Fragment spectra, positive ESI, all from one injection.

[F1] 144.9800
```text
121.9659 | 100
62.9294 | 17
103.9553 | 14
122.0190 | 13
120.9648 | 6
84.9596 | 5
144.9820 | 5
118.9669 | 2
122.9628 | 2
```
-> Likely inorganic or metal-containing ion. Observed at 7.1 min.

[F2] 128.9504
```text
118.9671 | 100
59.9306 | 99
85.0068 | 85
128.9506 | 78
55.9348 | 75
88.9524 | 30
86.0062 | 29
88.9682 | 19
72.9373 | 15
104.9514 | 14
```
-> Likely inorganic or metal-containing ion. Observed at 7.2 min.

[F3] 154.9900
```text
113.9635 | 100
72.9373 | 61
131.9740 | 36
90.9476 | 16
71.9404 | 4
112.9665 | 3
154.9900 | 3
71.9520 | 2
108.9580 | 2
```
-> Likely inorganic or metal-containing ion. Observed at 7.2 min.

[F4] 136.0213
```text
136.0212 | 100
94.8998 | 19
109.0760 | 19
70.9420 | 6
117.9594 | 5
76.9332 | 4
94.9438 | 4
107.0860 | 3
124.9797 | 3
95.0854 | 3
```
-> Likely inorganic or metal-containing ion. A better scan would help confirm this. Observed at 7.1 min.

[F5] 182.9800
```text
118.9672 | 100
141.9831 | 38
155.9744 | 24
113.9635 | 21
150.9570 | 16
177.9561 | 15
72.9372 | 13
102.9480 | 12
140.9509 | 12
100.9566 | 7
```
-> Likely inorganic or metal-containing ion. Observed at 7.2 min.

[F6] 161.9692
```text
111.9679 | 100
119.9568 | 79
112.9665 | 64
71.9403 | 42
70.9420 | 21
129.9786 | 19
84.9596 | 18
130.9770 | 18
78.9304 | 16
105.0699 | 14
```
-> Likely inorganic or metal-containing ion. Observed at 7.1 min.

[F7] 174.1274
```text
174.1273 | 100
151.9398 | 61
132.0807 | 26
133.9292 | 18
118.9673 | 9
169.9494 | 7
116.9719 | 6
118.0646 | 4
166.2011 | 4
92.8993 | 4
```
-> Neutral losses: C3H6 to 132.0807. The ion is C12H16N+. A better scan would help confirm this. Observed at 7.1 min.

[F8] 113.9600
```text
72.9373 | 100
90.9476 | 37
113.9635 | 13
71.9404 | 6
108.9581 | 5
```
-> Likely inorganic or metal-containing ion. Observed at 7.1 min.

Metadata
Source: Mus musculus
Acquired on: Q Exactive
Preparation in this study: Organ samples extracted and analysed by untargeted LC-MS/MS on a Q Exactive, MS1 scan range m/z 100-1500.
Material: brain
Sex: female
Data set: ABX 3D Mouse Plates 22-28
